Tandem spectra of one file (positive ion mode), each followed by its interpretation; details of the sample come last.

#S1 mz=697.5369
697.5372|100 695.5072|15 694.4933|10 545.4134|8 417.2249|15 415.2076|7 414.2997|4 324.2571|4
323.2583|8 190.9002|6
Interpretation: Ion formula probably C42H74NaO6+. A better scan would help confirm this. Retention time: 10.4 min.

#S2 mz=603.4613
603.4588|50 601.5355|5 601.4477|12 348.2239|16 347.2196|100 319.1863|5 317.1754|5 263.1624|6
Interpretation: Ion formula probably C35H64NaO6+. A better scan would help confirm this. Retention time: 11.3 min.
Peaks: 603.4588 C35H64NaO6+ precursor; 347.2196 C19H32NaO4+; 319.1863 C17H28NaO4+; 263.1624 C16H23O3+

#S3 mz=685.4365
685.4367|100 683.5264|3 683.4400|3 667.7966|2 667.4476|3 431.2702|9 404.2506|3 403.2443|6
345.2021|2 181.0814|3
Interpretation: Ion formula probably C42H63NaO4P+. This ion alone may not settle the call. Retention time: 11.9 min.

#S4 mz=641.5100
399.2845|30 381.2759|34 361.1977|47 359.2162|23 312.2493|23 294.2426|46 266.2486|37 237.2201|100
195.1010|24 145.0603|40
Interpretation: Ion formula probably C36H69N2O7+. A better scan would help confirm this. Retention time: 10.7 min.
Candidates for C36H68N2O7 [M+H]+, with the chance of each: Topostin D (D640), CCCCCCCCCCCCCC(CC(=O)NCC(=O)NC(CO)C(=O)O)OC(=O)CCCCCCCCCCCC(C)C 0.13; CC(C)CCCCCCCCCCCC(=O)OC(CCCCCCCCCCC(C)C)CC(=O)NCC(=O)NC(CO)C(=O)O 0.13; NAGlySer 15:0/16:0, CCCCCCCCCCCCCCC(=O)OC(CCCCCCCC)CCCCCCC(=O)NCC(=O)NC(CO)C(=O)O 0.08; something else 0.66
Peaks: 399.2845 C21H39N2O5+; 359.2162 C17H31N2O6+; 294.2426 C18H32NO2+; 237.2201 C16H29O+; 195.1010 C11H15O3+; 145.0603 C5H9N2O3+

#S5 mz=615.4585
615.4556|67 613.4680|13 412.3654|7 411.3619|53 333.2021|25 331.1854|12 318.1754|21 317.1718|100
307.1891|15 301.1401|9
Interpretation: Ion formula probably C36H64NaO6+. Retention time: 10.9 min.
Peaks: 615.4556 C36H64NaO6+ precursor; 411.3619 C29H47O+; 333.2021 C18H30NaO4+; 317.1718 C17H26NaO4+; 307.1891 C18H27O4+; 301.1401 C16H22NaO4+

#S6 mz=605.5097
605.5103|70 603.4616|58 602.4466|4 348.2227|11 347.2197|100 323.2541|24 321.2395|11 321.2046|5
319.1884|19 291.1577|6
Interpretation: The ion is C36H70NaO5+. This ion alone may not settle the call. Some main peaks are unassigned, so the spectrum may be mixed. Retention time: 11.1 min.

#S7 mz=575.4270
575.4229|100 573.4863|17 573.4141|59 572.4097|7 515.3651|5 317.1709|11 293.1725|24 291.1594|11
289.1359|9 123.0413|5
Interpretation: Unknown. Retention time: 10.4 min.

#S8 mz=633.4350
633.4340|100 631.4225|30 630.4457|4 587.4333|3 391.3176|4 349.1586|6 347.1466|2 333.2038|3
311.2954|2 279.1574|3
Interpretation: The ion is C37H61O8+. A better scan would help confirm this. Retention time: 10.1 min.

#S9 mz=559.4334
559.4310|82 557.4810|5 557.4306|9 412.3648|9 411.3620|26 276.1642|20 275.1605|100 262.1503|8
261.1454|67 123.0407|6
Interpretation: Ion formula probably C33H60NaO5+. A better scan would help confirm this. Retention time: 10.7 min.
Peaks: 559.4310 C33H60NaO5+ precursor; 275.1605 C15H24NaO3+; 261.1454 C14H22NaO3+; 123.0407 C5H8NaO2+

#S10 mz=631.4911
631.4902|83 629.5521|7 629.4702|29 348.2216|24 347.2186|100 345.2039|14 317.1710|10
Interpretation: Ion formula probably C37H68NaO6+. Retention time: 11.6 min.
Peaks: 631.4902 C37H68NaO6+ precursor; 347.2186 C19H32NaO4+; 317.1710 C17H26NaO4+

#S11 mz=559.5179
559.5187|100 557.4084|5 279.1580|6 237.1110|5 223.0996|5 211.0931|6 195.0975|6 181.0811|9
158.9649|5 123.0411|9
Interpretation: Likely inorganic or metal-containing ion. A better scan would help confirm this. Retention time: 12.5 min.

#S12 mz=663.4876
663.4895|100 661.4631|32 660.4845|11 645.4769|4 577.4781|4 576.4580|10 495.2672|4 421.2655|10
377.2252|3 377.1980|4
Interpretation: Ion formula probably C36H68N2NaO7+. A better scan would help confirm this. Retention time: 10.6 min.

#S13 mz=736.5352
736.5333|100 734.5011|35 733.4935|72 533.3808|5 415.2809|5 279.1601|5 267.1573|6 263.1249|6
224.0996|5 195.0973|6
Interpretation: Ion formula probably C40H75NNaO9+. This ion alone may not settle the call. Retention time: 10.0 min.

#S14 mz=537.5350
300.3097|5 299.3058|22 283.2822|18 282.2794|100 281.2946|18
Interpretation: [M+H]+ of C34H68N2O2; a weak lead is N-[2-(hexadecanoylamino)ethyl]hexadecanamide, CCCCCCCCCCCCCCCC(=O)NCCNC(=O)CCCCCCCCCCCCCCC or something close to it. Class: Fatty Acyls. Retention time: 12.0 min.
Candidates for C34H68N2O2 [M+H]+, with the chance of each: N-[2-(hexadecanoylamino)ethyl]hexadecanamide, CCCCCCCCCCCCCCCC(=O)NCCNC(=O)CCCCCCCCCCCCCCC 0.68; something else 0.32
Peaks: 299.3058 C18H39N2O+; 282.2794 C18H36NO+; 281.2946 C18H37N2+

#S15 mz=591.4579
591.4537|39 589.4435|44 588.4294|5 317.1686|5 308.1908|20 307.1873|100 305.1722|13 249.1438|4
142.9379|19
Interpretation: Ion formula probably C34H64NaO6+. Retention time: 10.4 min.
Peaks: 591.4537 C34H64NaO6+ precursor; 307.1873 C16H28NaO4+; 305.1722 C16H26NaO4+

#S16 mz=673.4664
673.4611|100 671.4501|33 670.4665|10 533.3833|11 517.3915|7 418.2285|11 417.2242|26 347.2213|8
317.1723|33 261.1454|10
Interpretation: Not annotated. Retention time: 10.0 min.

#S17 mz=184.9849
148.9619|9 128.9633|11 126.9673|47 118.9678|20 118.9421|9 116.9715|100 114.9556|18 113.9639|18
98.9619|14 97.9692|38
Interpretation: Likely inorganic or metal-containing ion. Retention time: 13.3 min.

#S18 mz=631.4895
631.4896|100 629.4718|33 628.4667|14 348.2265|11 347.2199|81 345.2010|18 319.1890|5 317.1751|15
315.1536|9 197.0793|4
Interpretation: Ion formula probably C37H68NaO6+. Retention time: 11.6 min.
Peaks: 631.4896 C37H68NaO6+ precursor; 347.2199 C21H31O4+; 319.1890 C19H27O4+; 197.0793 C10H13O4+

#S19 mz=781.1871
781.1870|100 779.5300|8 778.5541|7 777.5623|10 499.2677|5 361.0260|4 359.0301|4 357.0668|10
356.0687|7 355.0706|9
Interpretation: Likely siloxane background ion. A better scan would help confirm this. Retention time: 10.6 min.

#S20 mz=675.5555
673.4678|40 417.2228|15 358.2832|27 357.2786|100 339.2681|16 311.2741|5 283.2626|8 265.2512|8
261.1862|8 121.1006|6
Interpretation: The ion is C42H75O6+. A better scan would help confirm this. Retention time: 10.4 min.
Peaks: 357.2786 C24H37O2+; 339.2681 C24H35O+; 283.2626 C18H35O2+; 265.2512 C18H33O+; 121.1006 C9H13+

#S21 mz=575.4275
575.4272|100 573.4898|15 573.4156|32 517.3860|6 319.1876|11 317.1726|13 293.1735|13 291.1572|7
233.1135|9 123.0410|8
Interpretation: No confident match or formula. Retention time: 10.3 min.

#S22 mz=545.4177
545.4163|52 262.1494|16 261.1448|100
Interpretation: C32H58NaO5+; most likely C32H58O5 as [M+Na]+. No structure assigned. Retention time: 10.4 min.
Candidates for C32H58O5 [M+Na]+, with the chance of each: CCCCCCCCCCCCCCCCCC(=O)OC1CCC(C)C23OC(C)C(CC(O)C12C)C3O (in silico) 0.04; CCCCCCCCCCCCCCCCCC(=O)OC1CCC(O)C2CC(=O)OC(C)CCCCC12 (in silico) 0.03; CCCCCCCCCCCCCCCCCOC1OC2OC3(C)CCC4C(C)CCC(C1C)C24OO3 (in silico) 0.03; something else 0.90
Peaks: 545.4163 C32H58NaO5+ precursor; 261.1448 C14H22NaO3+

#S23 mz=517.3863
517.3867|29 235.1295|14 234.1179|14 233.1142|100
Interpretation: C30H54NaO5+; most likely C30H54O5 as [M+Na]+. No structure assigned. Retention time: 10.3 min.
Peaks: 517.3867 C30H54NaO5+ precursor; 235.1295 C12H20NaO3+; 233.1142 C12H18NaO3+

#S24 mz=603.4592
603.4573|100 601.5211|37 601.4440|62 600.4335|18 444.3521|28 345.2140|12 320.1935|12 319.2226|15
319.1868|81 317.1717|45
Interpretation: Ion formula probably C35H64NaO6+. Retention time: 10.9 min.

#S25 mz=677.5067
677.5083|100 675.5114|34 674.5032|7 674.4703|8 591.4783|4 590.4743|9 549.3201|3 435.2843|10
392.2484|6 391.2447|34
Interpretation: The ion is C37H70N2NaO7+. A better scan would help confirm this. Retention time: 10.8 min.

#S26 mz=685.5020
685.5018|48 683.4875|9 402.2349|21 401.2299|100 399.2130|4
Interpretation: Ion formula probably C40H70NaO7+. Retention time: 11.0 min.
Peaks: 685.5018 C40H70NaO7+ precursor; 401.2299 C22H34NaO5+; 399.2130 C22H32NaO5+

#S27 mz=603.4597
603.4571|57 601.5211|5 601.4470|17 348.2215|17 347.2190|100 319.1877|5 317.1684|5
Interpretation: Ion formula probably C35H64NaO6+. A better scan would help confirm this. Retention time: 11.2 min.
Peaks: 603.4571 C35H64NaO6+ precursor; 347.2190 C19H32NaO4+; 319.1877 C17H28NaO4+

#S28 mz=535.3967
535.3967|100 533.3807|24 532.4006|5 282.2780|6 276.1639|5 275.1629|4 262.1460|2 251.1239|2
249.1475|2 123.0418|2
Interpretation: Ion formula probably C30H56NaO6+. This ion alone may not settle the call. Retention time: 10.2 min.

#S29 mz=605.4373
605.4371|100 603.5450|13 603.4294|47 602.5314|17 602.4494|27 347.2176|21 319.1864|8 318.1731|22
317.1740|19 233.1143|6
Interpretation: No annotation. Retention time: 10.5 min.

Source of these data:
Sample origin: Homo sapiens
Instrument: maXis
Preparation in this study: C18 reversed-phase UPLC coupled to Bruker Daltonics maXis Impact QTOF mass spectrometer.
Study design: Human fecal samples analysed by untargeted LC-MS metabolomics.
Material: feces
Method: C18 reversed-phase UPLC, Bruker maXis Impact QTOF
Title: ONR - Human- QTOF
